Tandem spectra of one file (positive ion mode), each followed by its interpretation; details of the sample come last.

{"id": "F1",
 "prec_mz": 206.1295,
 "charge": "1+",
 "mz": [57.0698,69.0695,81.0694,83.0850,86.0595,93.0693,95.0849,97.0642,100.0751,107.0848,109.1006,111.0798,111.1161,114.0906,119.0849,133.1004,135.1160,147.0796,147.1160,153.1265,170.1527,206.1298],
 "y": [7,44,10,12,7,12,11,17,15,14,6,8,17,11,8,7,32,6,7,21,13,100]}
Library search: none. No formula scored well. Mass differences fit HCl to 170.1527. Fragments with one fitting formula: 170.1527 C10H20NO+, 153.1265 C10H17O+, 147.1160 C11H15+, 135.1160 C10H15+, 133.1004 C10H13+, 119.0849 C9H11+, 114.0906 C6H12NO+, 111.1161 C8H15+, 111.0798 C7H11O+, 109.1006 C8H13+, 107.0848 C8H11+, 100.0751 C5H10NO+, 97.0642 C6H9O+, 95.0849 C7H11+, 93.0693 C7H9+, 86.0595 C4H8NO+, 83.0850 C6H11+, 81.0694 C6H9+, 69.0695 C5H9+, 57.0698 C4H9+. Retention 8.0 min.

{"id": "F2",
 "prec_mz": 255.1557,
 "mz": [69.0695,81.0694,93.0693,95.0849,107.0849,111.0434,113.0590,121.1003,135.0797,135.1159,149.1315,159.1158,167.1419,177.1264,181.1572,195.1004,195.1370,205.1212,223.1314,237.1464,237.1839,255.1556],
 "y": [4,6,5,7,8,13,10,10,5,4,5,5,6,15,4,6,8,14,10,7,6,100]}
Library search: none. No formula scored well. Fragments with one fitting formula: 69.0695 C5H9+. Retention 8.0 min.

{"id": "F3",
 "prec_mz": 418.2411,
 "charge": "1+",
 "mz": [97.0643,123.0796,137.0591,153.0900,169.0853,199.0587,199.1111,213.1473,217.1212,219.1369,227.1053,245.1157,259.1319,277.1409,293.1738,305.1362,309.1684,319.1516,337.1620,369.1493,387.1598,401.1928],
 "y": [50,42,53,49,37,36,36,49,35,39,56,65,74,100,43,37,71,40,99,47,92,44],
 "annotation": ["C6H9O+","C8H11O+","C8H9O2+","C9H13O2+","C9H13O3+","C9H11O5+","C14H15O+","C12H21O3+","C14H17O2+","C14H19O2+","C15H15O2+","","","","C17H25O4+","C17H21O5+","C17H25O5+","C18H23O5+ (C2H13NO3 lost)","C18H25O6+ (C2H11NO2 lost)","","",""]}
C20H36NO8+; most likely C20H32O8 as [M+NH4]+. No structure assigned. Estimated probability 0.72. Retention 8.3 min.

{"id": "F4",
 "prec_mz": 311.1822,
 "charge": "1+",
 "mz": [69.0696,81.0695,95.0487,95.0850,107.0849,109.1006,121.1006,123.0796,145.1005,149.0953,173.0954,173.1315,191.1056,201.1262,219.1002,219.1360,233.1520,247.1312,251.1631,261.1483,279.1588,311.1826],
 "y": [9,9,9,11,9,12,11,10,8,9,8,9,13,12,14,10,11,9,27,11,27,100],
 "annotation": ["C5H9+","C6H9+","C6H7O+","C7H11+","C8H11+","C8H13+","C9H13+","C8H11O+","C11H13+","C10H13O+","","C13H17+","C12H15O2+","C14H17O+","","C14H19O2+ (C3H8O3 lost)","C15H21O2+ (C2H6O3 lost)","C15H19O3+ (C2H8O2 lost)","C15H23O3+ (C2H4O2 lost)","","","precursor"]}
C17H27O5+; most likely C17H26O5 as [M+H]+. No structure assigned. Estimated probability 0.85. Retention 8.3 min.

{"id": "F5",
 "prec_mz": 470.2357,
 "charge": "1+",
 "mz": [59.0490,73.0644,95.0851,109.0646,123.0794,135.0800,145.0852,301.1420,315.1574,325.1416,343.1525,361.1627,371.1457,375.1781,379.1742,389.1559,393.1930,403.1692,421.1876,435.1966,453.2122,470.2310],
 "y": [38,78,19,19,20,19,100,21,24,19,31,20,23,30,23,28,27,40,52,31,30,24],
 "annotation": ["C3H7O+","C4H9O+","C7H11+","C7H9O+","C8H11O+","C9H11O+","C7H13O3+","","","C20H21O4+","C20H23O5+","C20H25O6+","","C21H27O6+ (C2H9NO3 lost)","","","","","","","","precursor"]}
C23H36NO9+; most likely C23H32O9 as [M+NH4]+. No structure assigned. Estimated probability 0.85. Retention 8.0 min.

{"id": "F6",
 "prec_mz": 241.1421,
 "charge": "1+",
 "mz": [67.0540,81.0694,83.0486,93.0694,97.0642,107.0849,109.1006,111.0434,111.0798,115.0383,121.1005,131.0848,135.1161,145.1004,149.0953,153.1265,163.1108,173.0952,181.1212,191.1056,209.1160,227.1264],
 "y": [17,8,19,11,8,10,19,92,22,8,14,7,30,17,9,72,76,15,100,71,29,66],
 "annotation": ["C5H7+","C6H9+","C5H7O+","C7H9+","C6H9O+","C8H11+","C8H13+","C6H7O2+","C7H11O+","C5H7O3+","C9H13+","C10H11+","C10H15+","C11H13+ (C2H8O4 lost)","C10H13O+ (C3H8O3 lost)","C10H17O+ (C3H4O3 lost)","C11H15O+ (C2H6O3 lost)","C12H13O+ (CH8O3 lost)","C11H17O2+ (C2H4O2 lost)","C12H15O2+ (CH6O2 lost)","C12H17O3+ (CH4O lost)","C12H19O4+ (CH2 lost)"]}
C13H21O4+; most likely C13H20O4 as [M+H]+. No structure assigned. Estimated probability 0.72. Retention 8.3 min.
Structure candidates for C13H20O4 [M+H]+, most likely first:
- methyl 7-(3-hydroxy-5-oxocyclopenten-1-yl)heptanoate, COC(=O)CCCCCCC1=CC(O)CC1=O, p=0.09
- methyl 7-(2,5-dioxocyclopentyl)heptanoate, COC(=O)CCCCCCC1C(=O)CCC1=O, p=0.09
- methyl 7-(2-methyl-5-oxo-2H-furan-4-yl)heptanoate, COC(=O)CCCCCCC1=CC(C)OC1=O, p=0.04
- methyl 7-(4-hydroxy-5-oxocyclopenten-1-yl)heptanoate, COC(=O)CCCCCCC1=CCC(O)C1=O, p=0.04
- not listed, p=0.74

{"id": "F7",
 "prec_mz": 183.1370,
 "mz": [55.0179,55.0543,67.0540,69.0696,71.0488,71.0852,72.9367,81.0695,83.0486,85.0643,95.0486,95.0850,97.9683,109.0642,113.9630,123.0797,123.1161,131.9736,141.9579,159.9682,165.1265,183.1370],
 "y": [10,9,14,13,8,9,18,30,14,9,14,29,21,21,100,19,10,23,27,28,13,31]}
C11H19O2+; most likely C11H18O2 as [M+H]+. No structure assigned. Some main peaks are unassigned, so the spectrum may be mixed. Retention 8.2 min.

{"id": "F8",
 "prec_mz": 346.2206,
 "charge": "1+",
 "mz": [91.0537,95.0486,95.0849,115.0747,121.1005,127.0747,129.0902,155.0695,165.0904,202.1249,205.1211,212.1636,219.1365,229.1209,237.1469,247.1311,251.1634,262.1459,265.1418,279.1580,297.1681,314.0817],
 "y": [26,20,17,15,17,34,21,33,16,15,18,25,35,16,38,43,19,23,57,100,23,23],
 "annotation": ["C7H7+","C6H7O+","C7H11+","C6H11O2+","C9H13+","C7H11O2+","C7H13O2+","C8H11O3+","C10H13O2+","","","C12H22NO2+","C14H19O2+","C15H17O2+","C14H21O3+","C15H19O3+ (C2H13NO3 lost)","C15H23O3+ (C2H9NO3 lost)","","C15H21O4+ (C2H11NO2 lost)","C16H23O4+ (CH9NO2 lost)","C16H25O5+ (CH7NO lost)",""]}
Best ion formula, uncertain: C17H32NO6+. Estimated probability 0.78. Retention 8.3 min.

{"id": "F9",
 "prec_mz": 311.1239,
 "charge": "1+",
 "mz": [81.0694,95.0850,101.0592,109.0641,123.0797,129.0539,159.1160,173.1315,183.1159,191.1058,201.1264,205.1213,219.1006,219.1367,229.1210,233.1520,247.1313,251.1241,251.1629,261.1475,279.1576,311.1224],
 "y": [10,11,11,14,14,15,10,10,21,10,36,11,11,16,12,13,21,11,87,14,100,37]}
The ion is C14H24KO5+. Another ion of the same compound would help confirm this. Retention 8.3 min.

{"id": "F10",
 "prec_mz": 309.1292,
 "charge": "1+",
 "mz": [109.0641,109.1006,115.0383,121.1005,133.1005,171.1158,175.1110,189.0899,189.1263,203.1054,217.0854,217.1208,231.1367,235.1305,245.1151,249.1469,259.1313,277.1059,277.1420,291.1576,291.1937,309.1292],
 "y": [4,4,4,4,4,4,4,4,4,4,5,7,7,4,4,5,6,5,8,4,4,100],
 "annotation": ["C7H9O+","C8H13+","C5H7O3+","C9H13+","C10H13+","C13H15+","C12H15O+","C12H13O2+","C13H17O+","C13H15O2+","C13H13O3+ (CH9NaO3 lost)","C14H17O2+ (H5NaO4 lost)","","","","","","","","","","precursor"]}
The ion is C14H22NaO6+. Another ion of the same compound would help confirm this. Estimated probability 0.98. Retention 8.0 min.

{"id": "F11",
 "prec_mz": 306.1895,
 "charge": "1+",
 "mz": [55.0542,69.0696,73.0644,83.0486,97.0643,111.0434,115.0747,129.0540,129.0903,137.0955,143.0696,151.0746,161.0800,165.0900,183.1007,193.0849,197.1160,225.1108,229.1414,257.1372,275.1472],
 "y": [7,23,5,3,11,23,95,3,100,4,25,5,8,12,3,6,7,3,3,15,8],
 "annotation": ["C4H7+","C5H9+","C4H9O+","","C6H9O+","C6H7O2+","C6H11O2+","","C7H13O2+","C9H13O+","C7H11O3+","C9H11O2+","C7H13O4+","C10H13O2+","","C11H13O3+","C11H17O3+","","","C13H21O5+ (CH7NO lost)","C13H23O6+ (CH5N lost)"]}
[M+NH4]+ of C14H24O6; a weak lead is 6-O-(6-methoxy-6-oxohexyl) 1-O-methyl hexanedioate, COC(=O)CCCCCOC(=O)CCCCC(=O)OC or something close to it. Estimated probability 0.51. Retention 8.2 min.
Structure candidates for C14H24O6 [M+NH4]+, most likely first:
- 6-O-(6-methoxy-6-oxohexyl) 1-O-methyl hexanedioate, COC(=O)CCCCCOC(=O)CCCCC(=O)OC, p=0.27
- not listed, p=0.73

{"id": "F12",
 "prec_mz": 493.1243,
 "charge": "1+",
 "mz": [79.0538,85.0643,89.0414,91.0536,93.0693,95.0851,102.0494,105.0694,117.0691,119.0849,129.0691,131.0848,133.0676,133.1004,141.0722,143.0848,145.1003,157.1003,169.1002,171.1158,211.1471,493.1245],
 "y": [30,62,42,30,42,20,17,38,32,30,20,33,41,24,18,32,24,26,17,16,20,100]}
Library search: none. Formula candidates: C22H25N2O9S+ (100% of fragment height). Fragments with one fitting formula: 171.1158 C13H15+, 169.1002 C13H13+, 157.1003 C12H13+, 145.1003 C11H13+, 143.0848 C11H11+, 133.1004 C10H13+, 131.0848 C10H11+, 129.0691 C10H9+, 119.0849 C9H11+, 117.0691 C9H9+, 105.0694 C8H9+, 95.0851 C7H11+, 93.0693 C7H9+, 91.0536 C7H7+, 85.0643 C5H9O+, 79.0538 C6H7+. Retention 8.2 min.

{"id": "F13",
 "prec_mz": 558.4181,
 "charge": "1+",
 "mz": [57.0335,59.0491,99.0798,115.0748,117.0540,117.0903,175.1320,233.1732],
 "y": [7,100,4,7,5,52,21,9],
 "annotation": ["C3H5O+","C3H7O+","","C6H11O2+","C5H9O3+","C6H13O2+","C9H19O3+","C12H25O4+"]}
[M+NH4]+ of C27H56O10, probably PPG (9), CC(O)COC(C)COC(C)COC(C)COC(C)COC(C)COC(C)COC(C)COC(C)CO. Estimated probability 0.89. Retention 8.2 min.
Structure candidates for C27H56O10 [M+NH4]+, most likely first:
- PPG (9), CC(O)COC(C)COC(C)COC(C)COC(C)COC(C)COC(C)COC(C)COC(C)CO, p=0.89
- not listed, p=0.11

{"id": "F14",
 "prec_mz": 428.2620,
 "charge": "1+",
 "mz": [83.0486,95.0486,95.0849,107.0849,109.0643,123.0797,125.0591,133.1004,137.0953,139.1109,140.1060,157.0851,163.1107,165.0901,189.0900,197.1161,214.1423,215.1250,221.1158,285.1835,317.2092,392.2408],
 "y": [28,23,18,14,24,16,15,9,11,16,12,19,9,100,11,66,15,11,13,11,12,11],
 "annotation": ["C5H7O+","C6H7O+","C7H11+","C8H11+","C7H9O+","C8H11O+","C7H9O2+","C10H13+","C9H13O+","C9H15O+","C8H14NO+","C8H13O3+","C11H15O+","C10H13O2+","C12H13O2+","C11H17O3+","C11H20NO3+","","C13H17O3+","C19H25O2+","C20H29O3+","C22H34NO5+ (2 H2O lost)"]}
C22H38NO7+; most likely C22H37NO7 as [M+H]+. No structure assigned. Estimated probability 0.89. Retention 8.0 min.

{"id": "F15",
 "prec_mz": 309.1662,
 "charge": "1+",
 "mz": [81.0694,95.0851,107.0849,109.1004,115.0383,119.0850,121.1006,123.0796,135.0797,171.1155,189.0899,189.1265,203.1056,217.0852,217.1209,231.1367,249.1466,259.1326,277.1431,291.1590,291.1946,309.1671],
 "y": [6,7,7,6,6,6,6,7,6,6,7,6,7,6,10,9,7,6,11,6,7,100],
 "annotation": ["C6H9+","C7H11+","C8H11+","C8H13+","C5H7O3+","C9H11+","C9H13+","C8H11O+","C9H11O+","C13H15+","C12H13O2+","C13H17O+","C13H15O2+","","C14H17O2+ (CH9NaO3 lost)","C15H19O2+ (H7NaO3 lost)","C15H21O3+ (H5NaO2 lost)","","","","","precursor"]}
C15H26NaO5+; most likely C15H26O5 as [M+Na]+. No structure assigned. Another ion of the same compound would help confirm this. Estimated probability 0.89. Retention 8.1 min.

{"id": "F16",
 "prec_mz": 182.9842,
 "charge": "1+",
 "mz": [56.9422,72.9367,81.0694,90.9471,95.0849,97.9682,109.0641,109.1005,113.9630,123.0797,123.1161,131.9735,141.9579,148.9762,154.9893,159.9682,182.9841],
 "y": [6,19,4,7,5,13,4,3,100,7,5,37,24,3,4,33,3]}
Likely inorganic or metal-containing ion. Estimated probability 0.80. Retention 8.1 min.

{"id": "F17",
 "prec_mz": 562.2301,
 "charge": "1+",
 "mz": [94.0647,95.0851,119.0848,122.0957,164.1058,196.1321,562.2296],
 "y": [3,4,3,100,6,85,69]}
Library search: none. Formula candidates: C21H40NO16+ (97% of fragment height). Fragments with one fitting formula: 164.1058 C10H14NO+, 122.0957 C8H12N+. Retention 8.0 min.

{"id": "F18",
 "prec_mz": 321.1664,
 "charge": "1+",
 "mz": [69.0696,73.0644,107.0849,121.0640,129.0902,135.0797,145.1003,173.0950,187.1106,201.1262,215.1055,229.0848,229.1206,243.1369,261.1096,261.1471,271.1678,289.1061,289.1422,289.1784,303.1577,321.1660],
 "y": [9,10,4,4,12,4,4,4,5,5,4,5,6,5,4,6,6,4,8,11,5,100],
 "annotation": ["C5H9+","C4H9O+","C8H11+","C8H9O+","C7H13O2+","C9H11O+","C11H13+","C12H13O+","C13H15O+","C14H17O+","C14H15O2+","","C15H17O2+ (CH9NaO3 lost)","C16H19O2+ (H7NaO3 lost)","","C16H21O3+ (H5NaO2 lost)","","","","","","precursor"]}
Best ion formula, uncertain: C16H26NaO5+. Another ion of the same compound would help confirm this. Estimated probability 0.74. Retention 8.0 min.

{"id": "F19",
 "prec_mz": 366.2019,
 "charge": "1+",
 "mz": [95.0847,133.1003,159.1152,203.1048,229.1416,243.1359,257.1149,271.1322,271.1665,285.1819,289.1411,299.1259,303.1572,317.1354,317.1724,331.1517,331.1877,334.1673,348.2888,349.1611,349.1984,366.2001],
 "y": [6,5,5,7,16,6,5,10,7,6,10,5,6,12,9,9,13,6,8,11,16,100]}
Best ion formula, uncertain: C18H33KNO4+. Another ion of the same compound would help confirm this. Retention 8.2 min.

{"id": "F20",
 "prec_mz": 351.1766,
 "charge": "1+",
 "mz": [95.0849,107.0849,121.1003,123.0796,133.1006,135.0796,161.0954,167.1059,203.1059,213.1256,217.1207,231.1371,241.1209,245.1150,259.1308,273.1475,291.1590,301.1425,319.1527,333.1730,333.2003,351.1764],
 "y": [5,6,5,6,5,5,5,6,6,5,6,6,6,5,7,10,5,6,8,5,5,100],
 "annotation": ["C7H11+","C8H11+","C9H13+","C8H11O+","C10H13+","C9H11O+","C11H13O+","C10H15O2+","","C15H17O+","C14H17O2+","C15H19O2+","C16H17O2+","C15H17O3+","C16H19O3+ (CH9NaO3 lost)","C17H21O3+ (H7NaO3 lost)","","","","","","precursor"]}
Best ion formula, uncertain: C17H28NaO6+. Another ion of the same compound would help confirm this. Estimated probability 0.70. Retention 8.1 min.

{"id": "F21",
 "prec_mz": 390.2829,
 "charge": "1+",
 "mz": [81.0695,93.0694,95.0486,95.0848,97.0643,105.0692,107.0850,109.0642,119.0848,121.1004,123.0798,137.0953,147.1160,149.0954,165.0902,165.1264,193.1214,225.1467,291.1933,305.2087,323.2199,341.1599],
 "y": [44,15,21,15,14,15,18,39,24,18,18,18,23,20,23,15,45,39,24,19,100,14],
 "annotation": ["C6H9+","C7H9+","C6H7O+","C7H11+","C6H9O+","C8H9+","C8H11+","C7H9O+","C9H11+","C9H13+","C8H11O+","C9H13O+","C11H15+","C10H13O+","C10H13O2+","C11H17O+","C12H17O2+","","C18H27O3+ (C2H13NO3 lost)","C19H29O3+ (CH11NO3 lost)","C19H31O4+ (CH9NO2 lost)",""]}
C20H40NO6+; most likely C20H36O6 as [M+NH4]+. No structure assigned. Estimated probability 0.88. Retention 8.0 min.

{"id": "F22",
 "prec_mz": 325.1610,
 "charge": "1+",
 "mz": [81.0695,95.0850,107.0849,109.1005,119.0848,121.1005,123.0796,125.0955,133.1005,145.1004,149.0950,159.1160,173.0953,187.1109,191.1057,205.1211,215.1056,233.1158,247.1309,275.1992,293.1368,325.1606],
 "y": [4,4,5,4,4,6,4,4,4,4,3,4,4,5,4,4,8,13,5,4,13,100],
 "annotation": ["C6H9+","C7H11+","C8H11+","C8H13+","C9H11+","C9H13+","C8H11O+","C8H13O+","C10H13+","C11H13+","C10H13O+","C12H15+","C12H13O+","C13H15O+","C12H15O2+","C13H17O2+","C14H15O2+","C14H17O3+ (CH9NaO3 lost)","C15H19O3+ (H7NaO3 lost)","","","precursor"]}
C15H26NaO6+; most likely C15H26O6 as [M+Na]+. No structure assigned. Another ion of the same compound would help confirm this. Estimated probability 0.86. Retention 8.2 min.

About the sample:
Listed for the study as a whole: environmental samples, Synechococcus
Acquired on: Q Exactive Plus
Preparation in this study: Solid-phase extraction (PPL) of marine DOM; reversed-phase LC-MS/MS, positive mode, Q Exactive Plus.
Run details: material: marine dissolved organic matter mixed with algal extract; method: positive mode MS2, Q Exactive Plus
Data set: DOM Inter-Laboratory-LCMS-2021-Lab030
Repository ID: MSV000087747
